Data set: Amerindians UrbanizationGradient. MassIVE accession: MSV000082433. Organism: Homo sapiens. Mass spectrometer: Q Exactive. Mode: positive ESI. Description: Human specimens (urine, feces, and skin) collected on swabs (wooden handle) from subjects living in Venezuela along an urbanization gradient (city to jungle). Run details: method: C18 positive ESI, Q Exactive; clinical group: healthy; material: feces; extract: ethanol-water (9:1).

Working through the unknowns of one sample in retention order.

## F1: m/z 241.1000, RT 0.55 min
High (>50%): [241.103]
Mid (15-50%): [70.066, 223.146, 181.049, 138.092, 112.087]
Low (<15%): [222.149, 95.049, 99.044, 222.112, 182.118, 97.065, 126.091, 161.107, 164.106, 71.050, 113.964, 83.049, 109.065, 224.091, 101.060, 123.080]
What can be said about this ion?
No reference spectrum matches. No formula scored well. Low-mass fragments fit 161.107 C10H13N2+, 109.065 C7H9O+, 101.060 C5H9O2+, 97.065 C6H9O+, 83.049 C5H7O+, 71.050 C4H7O+, 70.066 C4H8N+. Commonly read as 70.066 (proline immonium), though other structures fit.

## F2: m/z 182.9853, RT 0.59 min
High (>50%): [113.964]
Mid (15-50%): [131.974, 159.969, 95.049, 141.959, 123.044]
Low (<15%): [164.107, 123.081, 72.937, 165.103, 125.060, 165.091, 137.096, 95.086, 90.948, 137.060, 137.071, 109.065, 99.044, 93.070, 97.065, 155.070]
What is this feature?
Reads as iron adduct ion (FeC5H7N2O2+). A better scan would help confirm this. Estimated probability 0.92.

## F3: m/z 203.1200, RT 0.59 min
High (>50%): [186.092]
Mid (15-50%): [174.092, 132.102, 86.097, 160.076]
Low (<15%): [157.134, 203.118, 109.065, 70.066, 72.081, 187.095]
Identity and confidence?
Best ion formula, uncertain: C9H19N2OS+. A better scan would help confirm this.

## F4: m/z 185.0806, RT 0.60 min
High (>50%): [126.091, 125.060 [C7H9O2+ (loss of C2H4O2)], 109.065 [C7H9O+ (loss of C2H4O3)], 84.960, 121.065 [C8H9O+ (loss of CH2O2 + H2O)], 85.065 [C5H9O+ (loss of C4H4O3)]]
Mid (15-50%): [97.065 [C6H9O+ (loss of C3H4O3)], 167.107, 125.096, 107.086 [C8H11+ (loss of CH2O4)], 113.096 [C7H13O+ (loss of C2O3)], 55.018 [C3H3O+ (loss of C6H10O3)], 139.076 [C8H11O2+ (loss of CH2O2)], 93.070 [C7H9+ (loss of C2H4O4)], 153.055 [C8H9O3+ (loss of CH4O)], 149.060 [C9H9O2+ (loss of 2 H2O)], 79.055 [C6H7+ (loss of C3H6O4)], 111.081 [C7H11O+ (loss of C2H2O3)], 81.070 [C6H9+ (loss of C3H4O4)], 95.086 [C7H11+ (loss of C2H2O4)], 85.029 [C4H5O2+ (loss of C5H8O2)], 121.101]
Which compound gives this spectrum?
Composition C9H13O4+; not identified further. Estimated probability 0.95.

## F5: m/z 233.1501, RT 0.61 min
High (>50%): [74.060 [C3H8NO+ (loss of C7H13NO3)]]
Mid (15-50%): [132.102 [C6H14NO2+ (loss of C4H7NO2)], 86.097 [C5H12N+ (loss of C5H9NO4)], 187.144 [C9H19N2O2+ (loss of CH2O2)]]
Low (<15%): [233.150 [C10H21N2O4+ precursor], 56.050 [C3H6N+ (loss of C7H15NO4)], 215.140 [C10H19N2O3+ (loss of H2O)], 72.081 [C4H10N+ (loss of C6H11NO4)], 101.071 [C4H9N2O+ (loss of C6H12O3)], 215.060, 70.066 [C4H8N+ (loss of C6H13NO4)]]
Annotation?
Likely formula C10H20N2O4 ([M+H]+, ion C10H21N2O4+). Likely class: Carboxylic acids and derivatives. Estimated probability 0.96.
Chance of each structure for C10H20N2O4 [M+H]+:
Threonylleucine, CC(C)CC(NC(=O)C(N)C(C)O)C(=O)O 30%
Thr-Ile, CCC(C)C(NC(=O)C(N)C(C)O)C(=O)O 10%
other 60%

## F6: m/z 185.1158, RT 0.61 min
High (>50%): [126.092, 125.060 [C7H9O2+ (loss of C3H8O)], 109.065 [C7H9O+ (loss of C3H8O2)], 121.065 [C8H9O+ (loss of C2H8O2)], 85.065 [C5H9O+ (loss of C5H8O2)]]
Mid (15-50%): [97.065 [C6H9O+ (loss of C4H8O2)], 167.107 [C10H15O2+ (loss of H2O)], 84.960, 113.096 [C7H13O+ (loss of C3H4O2)], 125.096, 107.086 [C8H11+ (loss of C2H6O3)], 139.076 [C8H11O2+ (loss of C2H6O)], 55.018 [C3H3O+ (loss of C7H14O2)], 93.070 [C7H9+ (loss of C3H8O3)], 111.081 [C7H11O+ (loss of C3H6O2)], 95.086 [C7H11+ (loss of C3H6O3)], 149.060, 79.055 [C6H7+ (loss of C4H10O3)], 85.029 [C4H5O2+ (loss of C6H12O)], 121.101, 153.055, 125.107]
What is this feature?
Likely formula C10H16O3 ([M+H]+, ion C10H17O3+). Estimated probability 0.77.

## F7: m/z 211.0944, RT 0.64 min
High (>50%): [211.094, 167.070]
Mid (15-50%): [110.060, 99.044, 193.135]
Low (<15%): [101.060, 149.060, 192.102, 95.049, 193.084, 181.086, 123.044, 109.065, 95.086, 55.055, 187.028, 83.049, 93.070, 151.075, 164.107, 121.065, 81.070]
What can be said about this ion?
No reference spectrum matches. No formula scored well. Neutral losses: H2O to 193.084. Low-mass fragments fit 95.086 C7H11+, 83.049 C5H7O+, 81.070 C6H9+, 55.055 C4H7+.

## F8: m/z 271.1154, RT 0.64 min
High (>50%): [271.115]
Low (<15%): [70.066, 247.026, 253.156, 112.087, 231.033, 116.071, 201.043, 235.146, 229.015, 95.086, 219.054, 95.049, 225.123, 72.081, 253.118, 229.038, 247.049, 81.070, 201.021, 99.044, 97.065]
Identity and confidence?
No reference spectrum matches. No formula scored well. Low-mass fragments fit 116.071 C5H10NO2+, 95.086 C7H11+, 81.070 C6H9+, 72.081 C4H10N+, 70.066 C4H8N+. Commonly read as 70.066 (proline immonium), though other structures fit.

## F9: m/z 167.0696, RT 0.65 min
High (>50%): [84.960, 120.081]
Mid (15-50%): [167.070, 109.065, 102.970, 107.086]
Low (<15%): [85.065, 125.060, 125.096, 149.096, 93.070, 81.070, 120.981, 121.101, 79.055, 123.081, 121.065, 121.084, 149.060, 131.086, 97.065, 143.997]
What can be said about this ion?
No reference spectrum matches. No formula scored well. Neutral losses: C2H2O to 125.060, C2H2O3 to 93.070, C3H2O3 to 81.070. Low-mass fragments fit 121.065 C8H9O+, 107.086 C8H11+, 93.070 C7H9+, 85.065 C5H9O+, 81.070 C6H9+, 79.055 C6H7+.

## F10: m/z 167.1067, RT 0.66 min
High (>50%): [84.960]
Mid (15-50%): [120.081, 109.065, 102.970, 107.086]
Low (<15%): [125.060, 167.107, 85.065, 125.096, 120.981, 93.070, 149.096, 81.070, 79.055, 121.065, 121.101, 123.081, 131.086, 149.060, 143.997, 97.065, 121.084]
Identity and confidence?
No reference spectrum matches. No formula scored well. Neutral losses: H2O to 149.096, C3H6 to 125.060, C2H4O2 to 107.086. Low-mass fragments fit 149.096 C10H13O+, 125.060 C7H9O2+, 121.065 C8H9O+, 120.081 C8H10N+, 109.065 C7H9O+, 107.086 C8H11+, 97.065 C6H9O+, 93.070 C7H9+, 85.065 C5H9O+, 81.070 C6H9+, 79.055 C6H7+. Commonly read as 120.081 (phenylalanine immonium), though other structures fit.

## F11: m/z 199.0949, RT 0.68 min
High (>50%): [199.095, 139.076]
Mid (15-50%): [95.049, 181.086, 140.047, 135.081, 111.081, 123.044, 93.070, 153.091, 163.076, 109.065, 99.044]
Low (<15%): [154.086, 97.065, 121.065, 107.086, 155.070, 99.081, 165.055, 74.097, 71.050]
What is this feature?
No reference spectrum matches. No formula scored well. Low-mass fragments fit 155.070 C8H11O3+, 154.086 C8H12NO2+, 123.044 C7H7O2+, 121.065 C8H9O+, 111.081 C7H11O+, 109.065 C7H9O+, 107.086 C8H11+, 99.081 C6H11O+, 99.044 C5H7O2+, 97.065 C6H9O+, 93.070 C7H9+, 71.050 C4H7O+.

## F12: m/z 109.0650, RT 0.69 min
High (>50%): [87.004, 109.065 [C7H9O+ precursor], 81.070 [C6H9+ (loss of CO)], 79.055 [C6H7+ (loss of CH2O)]]
Mid (15-50%): [67.055 [C5H7+ (loss of C2H2O)], 86.007]
Low (<15%): [96.009, 81.034 [C5H5O+ (loss of C2H4)], 77.999, 56.965, 79.018 [C5H3O+ (loss of C2H6)], 88.023, 65.039 [C5H5+ (loss of C2H4O)]]
Best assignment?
Likely formula C7H8O ([M+H]+, ion C7H9O+). Estimated probability 0.94.
Chance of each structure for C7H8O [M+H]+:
2-Allylfuran, C=CCc1ccco1 6%
3-prop-2-enylfuran, C=CCc1ccoc1 4%
other 90%

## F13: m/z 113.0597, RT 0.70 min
High (>50%): [71.050 [C4H7O+ (loss of C2H2O)]]
Mid (15-50%): [85.065 [C5H9O+ (loss of CO)], 67.055 [C5H7+ (loss of CH2O2)], 72.937]
Low (<15%): [113.060 [C6H9O2+ precursor], 95.049 [C6H7O+ (loss of H2O)], 90.948]
What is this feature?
Composition C6H9O2+; not identified further. A better scan would help confirm this. Estimated probability 0.98.

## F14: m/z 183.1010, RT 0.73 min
High (>50%): [113.964]
Mid (15-50%): [131.974, 95.049 [C6H7O+ (loss of C4H8O2)], 183.100 [C10H15O3+ precursor], 123.081, 123.044 [C7H7O2+ (loss of C3H8O)], 99.044 [C5H7O2+ (loss of C5H8O)], 165.091 [C10H13O2+ (loss of H2O)], 125.060 [C7H9O2+ (loss of C3H6O)], 159.969, 137.096 [C9H13O+ (loss of CH2O2)], 164.107, 95.086 [C7H11+ (loss of C3H4O3)], 141.959, 97.065 [C6H9O+ (loss of C4H6O2)]]
Low (<15%): [93.070 [C7H9+ (loss of C3H6O3)], 72.937, 81.070 [C6H9+ (loss of C4H6O3)], 119.086 [C9H11+ (loss of CH2O2 + H2O)], 71.050 [C4H7O+ (loss of C6H8O2)], 137.060 [C8H9O2+ (loss of C2H6O)], 147.081 [C10H11O+ (loss of 2 H2O)]]
Annotation?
Likely formula C10H14O3 ([M+H]+, ion C10H15O3+). Estimated probability 0.80.

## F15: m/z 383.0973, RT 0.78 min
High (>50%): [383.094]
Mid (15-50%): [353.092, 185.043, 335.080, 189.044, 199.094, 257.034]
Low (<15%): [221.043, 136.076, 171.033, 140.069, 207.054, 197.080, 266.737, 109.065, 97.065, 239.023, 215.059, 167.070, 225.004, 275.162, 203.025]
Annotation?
Composition C15H20NaO10+; not identified further. A better scan would help confirm this.

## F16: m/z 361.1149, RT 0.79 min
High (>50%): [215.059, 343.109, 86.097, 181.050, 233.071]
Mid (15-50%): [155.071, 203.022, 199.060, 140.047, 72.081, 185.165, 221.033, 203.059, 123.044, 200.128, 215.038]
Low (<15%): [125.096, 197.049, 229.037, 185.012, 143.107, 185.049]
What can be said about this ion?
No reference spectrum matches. No formula scored well. Low-mass fragments fit 155.071 C8H11O3+, 123.044 C7H7O2+, 86.097 C5H12N+, 72.081 C4H10N+. Commonly read as 86.097 (leucine or isoleucine immonium), though other structures fit.

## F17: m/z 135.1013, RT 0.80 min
High (>50%): [73.065 [C4H9O+ (loss of C2H6O2)]]
Mid (15-50%): [56.965, 107.086, 89.060 [C4H9O2+ (loss of C2H6O)], 91.054]
Low (<15%): [79.054, 79.018, 88.023, 59.050 [C3H7O+ (loss of C3H8O2)], 69.070 [C5H9+ (loss of CH6O3)], 98.060, 93.070, 97.991, 107.049, 116.002, 55.055 [C4H7+ (loss of C2H8O3)], 55.018 [C3H3O+ (loss of C3H12O2)], 135.100, 75.026, 117.070, 109.065, 105.070]
Identity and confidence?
Likely formula C6H14O3 ([M+H]+, ion C6H15O3+). Estimated probability 0.84.
Chance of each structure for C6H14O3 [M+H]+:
2-(2-Ethoxyethoxy)ethanol, CCOCCOCCO 34%
1,2,6-Hexanetriol, OCCCCC(O)CO 19%
1-(1-hydroxyethoxy)butan-2-ol, CCC(O)COC(C)O 5%
other 42%

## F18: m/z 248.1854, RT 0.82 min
High (>50%): [116.071, 195.101, 167.107 [C10H15O2+ (loss of C2H11NO2)], 213.112]
Mid (15-50%): [109.065 [C7H9O+ (loss of C5H17NO3)], 172.134 [C9H18NO2+ (loss of C3H8O2)], 185.118 [C10H17O3+ (loss of C2H9NO)], 155.107 [C9H15O2+ (loss of C3H11NO2)], 104.053, 177.091, 127.075 [C7H11O2+ (loss of C5H15NO2)], 153.092 [C9H13O2+ (loss of C3H13NO2)], 160.076, 149.097 [C10H13O+ (loss of C2H13NO3)], 107.086 [C8H11+ (loss of C4H15NO4)], 137.060, 201.102, 203.023, 183.102, 135.080 [C9H11O+ (loss of C3H15NO3)], 85.065 [C5H9O+ (loss of C7H17NO3)], 125.096]
Annotation?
Best ion formula, uncertain: C12H26NO4+. A better scan would help confirm this. Estimated probability 0.89.

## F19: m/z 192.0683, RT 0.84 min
High (>50%): [132.048 [C5H10NOS+ (loss of C2H4O2)], 86.060 [C4H8NO+ (loss of C3H6O2S)]]
Mid (15-50%): [133.032 [C5H9O2S+ (loss of C2H5NO)], 174.128, 153.031, 105.000 [C3H5O2S+ (loss of C4H9NO)], 118.046, 192.065, 55.018 [C3H3O+ (loss of C4H11NO2S)]]
Low (<15%): [171.086, 133.065, 119.049, 56.965, 137.060, 144.026, 99.044 [C5H7O2+ (loss of C2H7NOS)], 93.070 [C7H9+ (loss of H5NO3S)], 142.123, 115.022 [C5H7OS+ (loss of C2H7NO2)], 81.070 [C6H9+ (loss of CH5NO3S)], 174.056, 105.070]
Best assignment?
Likely formula C7H13NO3S ([M+H]+, ion C7H14NO3S+). A better scan would help confirm this. Estimated probability 0.76.

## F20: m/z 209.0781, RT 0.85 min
High (>50%): [209.079 [C9H14NaO4+ precursor]]
Low (<15%): [192.102, 107.049 [C7H7O+ (loss of C2H7NaO3)], 84.960, 109.065 [C7H9O+ (loss of C2H5NaO3)], 123.080, 151.076 [C9H11O2+ (loss of H3NaO2)], 149.096, 107.086 [C8H11+ (loss of CH3NaO4)], 93.070 [C7H9+ (loss of C2H5NaO4)], 151.112, 149.060 [C9H9O2+ (loss of H5NaO2)], 118.046, 99.044 [C5H7O2+ (loss of C4H7NaO2)], 190.086, 121.101, 162.091, 131.085, 71.050 [C4H7O+ (loss of C5H7NaO3)], 187.028, 119.085, 122.096]
Annotation?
Likely formula C9H14O4 ([M+Na]+, ion C9H14NaO4+). This ion alone may not settle the call. Estimated probability 0.89.

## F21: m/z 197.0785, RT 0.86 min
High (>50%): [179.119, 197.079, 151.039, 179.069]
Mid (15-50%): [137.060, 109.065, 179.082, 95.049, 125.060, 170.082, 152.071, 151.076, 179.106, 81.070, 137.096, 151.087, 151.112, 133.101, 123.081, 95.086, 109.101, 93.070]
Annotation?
Best ion formula, uncertain: C8H14NaO4+. This spectrum alone may not be enough to confirm it.

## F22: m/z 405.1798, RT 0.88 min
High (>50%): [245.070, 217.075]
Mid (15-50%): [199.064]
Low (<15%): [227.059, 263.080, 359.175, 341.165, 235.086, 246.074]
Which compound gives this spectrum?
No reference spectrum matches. Ranked ion formulas (unconfirmed): C24H25N2O4+ (score 0.62, explains 89%); C16H29N4O6S+ (score 0.12, explains 95%). If right, neutral C24H24N2O4, [M+H]+. If C24H25N2O4+: fragments: 359.175 C23H23N2O2+, 341.165 C23H21N2O+, 263.080 C16H11N2O2+, 235.086 C15H11N2O+, 217.075 C15H9N2+.
